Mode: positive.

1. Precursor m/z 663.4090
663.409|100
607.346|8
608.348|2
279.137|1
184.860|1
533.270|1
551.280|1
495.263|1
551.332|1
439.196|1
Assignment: Losses from the precursor: C4H8 to 607.346. Tentative formulas, best first: C30H64O13P+, score 0.33; C35H60NaO10+, score 0.24. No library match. It comes off at 400 s.

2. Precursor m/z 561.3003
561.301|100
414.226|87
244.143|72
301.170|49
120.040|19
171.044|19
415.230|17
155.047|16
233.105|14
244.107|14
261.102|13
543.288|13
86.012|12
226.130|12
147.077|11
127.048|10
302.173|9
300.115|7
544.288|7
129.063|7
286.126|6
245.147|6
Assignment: Losses from the precursor: H2O to 543.288. No confident formula. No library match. It comes off at 99 s.

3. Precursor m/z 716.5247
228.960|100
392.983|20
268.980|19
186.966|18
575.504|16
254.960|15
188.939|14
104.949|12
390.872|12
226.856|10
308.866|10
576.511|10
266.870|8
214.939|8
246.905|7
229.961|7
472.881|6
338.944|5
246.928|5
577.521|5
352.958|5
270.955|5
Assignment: Tentative composition C39H75NO8P+. Much of the strong signal is not assigned to this ion. It comes off at 561 s.

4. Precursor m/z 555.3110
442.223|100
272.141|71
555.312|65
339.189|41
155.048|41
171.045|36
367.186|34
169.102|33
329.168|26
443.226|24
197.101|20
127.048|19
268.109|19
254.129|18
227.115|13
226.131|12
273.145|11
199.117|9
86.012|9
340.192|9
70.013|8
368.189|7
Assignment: Fragments with one fitting formula: 169.102 C13H13+. No confident formula. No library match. It comes off at 150 s.

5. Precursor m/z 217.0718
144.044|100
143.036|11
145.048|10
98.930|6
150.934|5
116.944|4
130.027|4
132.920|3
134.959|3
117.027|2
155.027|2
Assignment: Tentative formulas, best first: C10H9N4O2+, score 0.09. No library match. It comes off at 88 s.

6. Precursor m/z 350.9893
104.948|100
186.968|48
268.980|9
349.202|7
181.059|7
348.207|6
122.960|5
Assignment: Likely inorganic or metal-containing ion. (p = 0.80). It comes off at 314 s.

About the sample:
Species: Pseudomonas fluorescens
Instrument: impact HD
Strain: DSM 106121
Extract: methanol
Setting: growth temperature 28 C
Medium: DSMZ medium 514
Dataset: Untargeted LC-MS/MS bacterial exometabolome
